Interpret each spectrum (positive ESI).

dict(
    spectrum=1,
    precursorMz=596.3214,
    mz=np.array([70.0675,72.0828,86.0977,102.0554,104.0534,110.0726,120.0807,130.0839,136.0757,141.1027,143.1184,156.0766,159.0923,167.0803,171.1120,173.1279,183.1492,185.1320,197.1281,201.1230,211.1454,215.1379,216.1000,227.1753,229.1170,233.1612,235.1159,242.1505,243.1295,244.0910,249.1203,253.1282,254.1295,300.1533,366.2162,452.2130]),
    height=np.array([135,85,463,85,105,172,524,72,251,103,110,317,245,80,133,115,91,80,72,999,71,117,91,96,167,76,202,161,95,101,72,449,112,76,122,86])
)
Fragments with one fitting formula: 159.0923 C10H11N2+, 156.0766 C6H10N3O2+, 143.1184 C7H15N2O+, 141.1027 C7H13N2O+, 102.0554 C4H8NO2+. Possible markers: 159.0923 (tryptophan immonium). No confident formula. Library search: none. It comes off at 4.0 min.

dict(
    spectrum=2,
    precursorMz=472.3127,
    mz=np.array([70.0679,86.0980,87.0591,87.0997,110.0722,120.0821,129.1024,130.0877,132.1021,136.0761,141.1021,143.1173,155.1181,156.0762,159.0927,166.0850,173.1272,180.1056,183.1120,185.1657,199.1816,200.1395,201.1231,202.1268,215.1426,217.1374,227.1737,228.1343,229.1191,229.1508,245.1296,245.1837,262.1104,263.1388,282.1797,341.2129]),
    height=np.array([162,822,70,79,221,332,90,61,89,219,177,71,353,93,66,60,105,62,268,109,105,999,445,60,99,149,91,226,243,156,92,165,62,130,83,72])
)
Main product ions: 201.1231 C9H17N2O3+, 200.1395 C9H18N3O2+. Likely formula C22H41N5O6 ([M+H]+, ion C22H42N5O6+). Estimated probability 0.77. It comes off at 4.0 min.

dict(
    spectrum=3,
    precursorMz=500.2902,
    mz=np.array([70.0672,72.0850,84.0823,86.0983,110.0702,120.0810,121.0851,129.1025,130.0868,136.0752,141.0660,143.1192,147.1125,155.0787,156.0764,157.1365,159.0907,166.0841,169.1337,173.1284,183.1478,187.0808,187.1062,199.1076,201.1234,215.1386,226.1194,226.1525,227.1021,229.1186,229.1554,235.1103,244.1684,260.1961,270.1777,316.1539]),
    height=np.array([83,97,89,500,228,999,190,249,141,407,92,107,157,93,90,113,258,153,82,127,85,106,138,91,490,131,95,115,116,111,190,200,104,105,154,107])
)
Fragments with one fitting formula: 169.1337 C9H17N2O+, 156.0764 C6H10N3O2+, 147.1125 C6H15N2O2+, 141.0660 C6H9N2O2+, 130.0868 C6H12NO2+, 129.1025 C6H13N2O+. No confident formula. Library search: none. It comes off at 3.9 min.

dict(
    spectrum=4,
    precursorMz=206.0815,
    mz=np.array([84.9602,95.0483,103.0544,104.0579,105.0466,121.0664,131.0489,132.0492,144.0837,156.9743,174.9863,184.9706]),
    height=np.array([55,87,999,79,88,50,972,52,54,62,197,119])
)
Neutral losses: C2H5NO2 to 131.0489. Ion formula C11H12NO3+; adduct and structure open. Class: Indoles and derivatives. This scan alone may not settle the call. Estimated probability 0.95. It comes off at 3.9 min.

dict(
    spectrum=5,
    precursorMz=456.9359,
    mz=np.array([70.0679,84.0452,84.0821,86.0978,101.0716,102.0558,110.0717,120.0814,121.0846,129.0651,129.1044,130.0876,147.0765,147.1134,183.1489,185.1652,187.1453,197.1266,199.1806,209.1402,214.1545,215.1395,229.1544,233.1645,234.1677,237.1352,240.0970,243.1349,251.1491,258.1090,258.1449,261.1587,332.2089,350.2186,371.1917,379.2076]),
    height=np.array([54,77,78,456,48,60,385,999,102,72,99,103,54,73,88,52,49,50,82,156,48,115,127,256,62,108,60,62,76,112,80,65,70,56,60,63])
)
Fragments with one fitting formula: 147.1134 C6H15N2O2+, 147.0765 C5H11N2O3+, 102.0558 C4H8NO2+, 84.0452 C4H6NO+. No confident formula. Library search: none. It comes off at 4.1 min.

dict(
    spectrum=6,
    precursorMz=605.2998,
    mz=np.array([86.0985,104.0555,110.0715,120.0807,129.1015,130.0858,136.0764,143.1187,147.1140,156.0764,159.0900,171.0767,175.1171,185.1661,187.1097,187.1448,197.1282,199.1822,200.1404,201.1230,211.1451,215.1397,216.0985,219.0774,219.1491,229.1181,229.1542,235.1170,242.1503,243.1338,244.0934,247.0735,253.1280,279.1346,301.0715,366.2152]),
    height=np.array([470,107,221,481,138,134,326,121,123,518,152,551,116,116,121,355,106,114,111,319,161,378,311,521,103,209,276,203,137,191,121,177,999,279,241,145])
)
Fragments with one fitting formula: 171.0767 C7H11N2O3+, 156.0764 C6H10N3O2+, 143.1187 C7H15N2O+, 136.0764 C8H10NO+, 110.0715 C5H8N3+. Possible markers: 136.0764 (tyrosine immonium), 110.0715 (histidine immonium). No confident formula. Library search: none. It comes off at 4.0 min.

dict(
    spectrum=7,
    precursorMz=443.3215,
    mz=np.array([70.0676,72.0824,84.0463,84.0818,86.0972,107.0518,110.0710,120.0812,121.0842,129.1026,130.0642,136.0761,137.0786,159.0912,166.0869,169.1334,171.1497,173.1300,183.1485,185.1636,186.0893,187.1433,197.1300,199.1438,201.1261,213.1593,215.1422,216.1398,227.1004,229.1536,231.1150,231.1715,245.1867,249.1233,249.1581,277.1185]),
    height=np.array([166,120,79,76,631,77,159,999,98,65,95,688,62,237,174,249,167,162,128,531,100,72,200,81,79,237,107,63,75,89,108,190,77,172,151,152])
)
Tentative composition C22H43N4O5+. Estimated probability 0.69. It comes off at 3.9 min.

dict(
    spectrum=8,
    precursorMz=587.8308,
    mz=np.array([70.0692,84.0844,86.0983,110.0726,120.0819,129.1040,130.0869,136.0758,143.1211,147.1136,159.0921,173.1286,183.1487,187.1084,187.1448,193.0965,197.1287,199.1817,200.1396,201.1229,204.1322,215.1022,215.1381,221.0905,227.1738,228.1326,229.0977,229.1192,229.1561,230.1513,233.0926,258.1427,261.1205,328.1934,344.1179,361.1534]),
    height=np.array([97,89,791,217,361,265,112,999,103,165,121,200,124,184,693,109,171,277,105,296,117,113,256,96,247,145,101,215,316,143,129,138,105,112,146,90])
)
Fragments with one fitting formula: 159.0921 C10H11N2+, 136.0758 C8H10NO+, 130.0869 C6H12NO2+. Possible markers: 136.0758 (tyrosine immonium). No confident formula. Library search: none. It comes off at 3.9 min.

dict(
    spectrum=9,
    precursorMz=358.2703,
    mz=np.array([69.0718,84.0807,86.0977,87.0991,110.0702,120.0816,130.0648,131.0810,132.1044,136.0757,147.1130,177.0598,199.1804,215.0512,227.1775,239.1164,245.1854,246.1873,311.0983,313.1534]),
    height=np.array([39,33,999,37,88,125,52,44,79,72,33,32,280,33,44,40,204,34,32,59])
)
Ion formula C18H36N3O4+; adduct and structure open. This scan alone may not settle the call. It comes off at 3.9 min.

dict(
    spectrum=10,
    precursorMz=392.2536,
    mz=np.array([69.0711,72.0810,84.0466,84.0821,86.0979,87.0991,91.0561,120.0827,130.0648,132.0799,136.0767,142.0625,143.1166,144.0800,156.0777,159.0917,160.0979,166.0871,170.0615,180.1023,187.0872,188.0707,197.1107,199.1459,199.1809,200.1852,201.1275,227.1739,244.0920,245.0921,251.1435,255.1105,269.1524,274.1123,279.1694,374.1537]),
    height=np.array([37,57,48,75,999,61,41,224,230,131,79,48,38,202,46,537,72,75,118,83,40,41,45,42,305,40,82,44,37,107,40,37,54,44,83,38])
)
Fragments: 199.1809 C11H23N2O+, 159.0917 C10H11N2+, 130.0648 C9H8N+. Likely formula C21H33N3O4 ([M+H]+, ion C21H34N3O4+). It comes off at 4.0 min.

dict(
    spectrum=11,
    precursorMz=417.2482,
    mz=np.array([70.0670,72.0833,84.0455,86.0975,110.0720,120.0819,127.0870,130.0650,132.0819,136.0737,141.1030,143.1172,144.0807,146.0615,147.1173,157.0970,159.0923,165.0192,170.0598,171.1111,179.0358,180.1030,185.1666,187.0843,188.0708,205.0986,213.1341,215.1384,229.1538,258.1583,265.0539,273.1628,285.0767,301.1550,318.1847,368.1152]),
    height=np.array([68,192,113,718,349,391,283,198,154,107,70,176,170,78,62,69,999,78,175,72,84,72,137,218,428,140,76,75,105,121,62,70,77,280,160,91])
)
Fragment formulas: 301.1550 C17H21N2O3+, 188.0708 C11H10NO2+, 159.0923 C10H11N2+, 130.0650 C9H8N+, 127.0870 C6H11N2O+, 110.0720 C5H8N3+. [M+H]+ of C22H32N4O4; a weak lead is CC(C)CC(NC(=O)C(N)C(C)C)C(=O)NC(Cc1c[nH]c2ccccc12)C(=O)O or something close to it. Estimated probability 0.52. It comes off at 4.0 min.
Chance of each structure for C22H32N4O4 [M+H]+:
- CC(C)CC(NC(=O)C(N)C(C)C)C(=O)NC(Cc1c[nH]c2ccccc12)C(=O)O, p=20%
- CC(C)CC(N)C(=O)NC(C(=O)NC(Cc1c[nH]c2ccccc12)C(=O)O)C(C)C, p=7%
- something else, p=73%

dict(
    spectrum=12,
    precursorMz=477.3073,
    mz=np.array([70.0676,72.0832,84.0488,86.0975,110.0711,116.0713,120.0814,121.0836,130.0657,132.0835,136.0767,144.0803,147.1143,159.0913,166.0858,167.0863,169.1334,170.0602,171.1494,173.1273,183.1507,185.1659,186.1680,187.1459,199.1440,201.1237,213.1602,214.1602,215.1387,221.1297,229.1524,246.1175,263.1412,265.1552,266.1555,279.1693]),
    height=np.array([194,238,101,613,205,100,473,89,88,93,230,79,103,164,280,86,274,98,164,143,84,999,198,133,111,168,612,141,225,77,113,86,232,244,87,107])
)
Main product ions: 265.1552 C14H21N2O3+, 213.1602 C11H21N2O2+, 185.1659 C10H21N2O+, 169.1334 C9H17N2O+, 166.0858 C9H12NO2+, 86.0975 C5H12N+. Likely formula C25H40N4O5 ([M+H]+, ion C25H41N4O5+). Estimated probability 0.90. It comes off at 4.1 min.
Chance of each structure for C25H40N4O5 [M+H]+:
- CC(C)CC(N)C(=O)NC(C(=O)NC(C(=O)NC(Cc1ccccc1)C(=O)O)C(C)C)C(C)C (in silico), p=10%
- CCC(C)C(N)C(=O)NC(C(=O)NC(C(=O)NC(Cc1ccccc1)C(=O)O)C(C)C)C(C)C (in silico), p=4%
- CC(C)CC(NC(=O)C(N)C(C)C)C(=O)NC(C(=O)NC(Cc1ccccc1)C(=O)O)C(C)C (in silico), p=3%
- something else, p=83%

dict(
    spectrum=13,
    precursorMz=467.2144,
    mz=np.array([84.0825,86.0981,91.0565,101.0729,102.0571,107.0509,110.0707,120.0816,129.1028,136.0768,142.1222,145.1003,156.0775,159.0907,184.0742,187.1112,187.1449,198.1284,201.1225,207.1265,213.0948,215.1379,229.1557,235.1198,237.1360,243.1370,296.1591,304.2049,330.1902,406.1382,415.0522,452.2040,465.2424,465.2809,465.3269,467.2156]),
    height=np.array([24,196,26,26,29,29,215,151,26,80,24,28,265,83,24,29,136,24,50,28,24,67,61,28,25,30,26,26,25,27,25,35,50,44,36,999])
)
Tentatively JBIR-94, COc1cc(CCC(=O)NCCCCNC(=O)CCc2ccc(O)c(OC)c2)ccc1O (C24H32N2O6, [M+Na]+). Class: Phenols. Another ion of the same compound would help confirm this. Estimated probability 0.57. It comes off at 4.1 min.

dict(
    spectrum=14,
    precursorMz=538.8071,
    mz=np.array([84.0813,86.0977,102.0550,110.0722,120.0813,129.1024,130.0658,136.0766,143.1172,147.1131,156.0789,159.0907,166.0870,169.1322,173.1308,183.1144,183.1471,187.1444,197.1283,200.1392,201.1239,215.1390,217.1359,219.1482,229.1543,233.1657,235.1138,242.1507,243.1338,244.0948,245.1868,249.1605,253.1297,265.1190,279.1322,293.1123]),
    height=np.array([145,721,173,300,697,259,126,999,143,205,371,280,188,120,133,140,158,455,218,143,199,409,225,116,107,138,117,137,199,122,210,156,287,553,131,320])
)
Fragments with one fitting formula: 166.0870 C9H12NO2+, 147.1131 C6H15N2O2+, 130.0658 C9H8N+, 129.1024 C6H13N2O+, 102.0550 C4H8NO2+, 84.0813 C5H10N+. No confident formula. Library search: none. It comes off at 3.9 min.

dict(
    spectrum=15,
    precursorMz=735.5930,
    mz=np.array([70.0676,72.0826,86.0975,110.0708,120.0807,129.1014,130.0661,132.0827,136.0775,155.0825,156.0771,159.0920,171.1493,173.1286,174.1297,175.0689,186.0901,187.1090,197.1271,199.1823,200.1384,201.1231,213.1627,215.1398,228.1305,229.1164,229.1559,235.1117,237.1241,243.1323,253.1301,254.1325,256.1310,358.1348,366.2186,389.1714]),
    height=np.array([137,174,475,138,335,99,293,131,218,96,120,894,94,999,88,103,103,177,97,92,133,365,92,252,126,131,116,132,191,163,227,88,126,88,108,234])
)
Fragments with one fitting formula: 171.1493 C9H19N2O+, 159.0920 C10H11N2+, 156.0771 C6H10N3O2+, 130.0661 C9H8N+, 110.0708 C5H8N3+. Possible markers: 159.0920 (tryptophan immonium), 130.0661 (indole methylene). No confident formula. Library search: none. It comes off at 4.1 min.

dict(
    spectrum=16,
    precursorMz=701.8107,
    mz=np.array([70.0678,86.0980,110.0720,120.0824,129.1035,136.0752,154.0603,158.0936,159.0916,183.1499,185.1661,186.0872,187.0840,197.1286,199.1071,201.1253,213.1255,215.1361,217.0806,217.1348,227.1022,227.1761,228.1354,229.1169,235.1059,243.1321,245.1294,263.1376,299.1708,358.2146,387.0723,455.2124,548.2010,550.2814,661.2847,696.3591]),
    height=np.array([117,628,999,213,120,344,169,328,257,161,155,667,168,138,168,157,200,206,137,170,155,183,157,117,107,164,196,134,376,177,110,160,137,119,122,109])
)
Fragments with one fitting formula: 159.0916 C10H11N2+. Possible markers: 159.0916 (tryptophan immonium). No confident formula. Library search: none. It comes off at 4.1 min.

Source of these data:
Source: Mus musculus
MS platform: maXis
Preparation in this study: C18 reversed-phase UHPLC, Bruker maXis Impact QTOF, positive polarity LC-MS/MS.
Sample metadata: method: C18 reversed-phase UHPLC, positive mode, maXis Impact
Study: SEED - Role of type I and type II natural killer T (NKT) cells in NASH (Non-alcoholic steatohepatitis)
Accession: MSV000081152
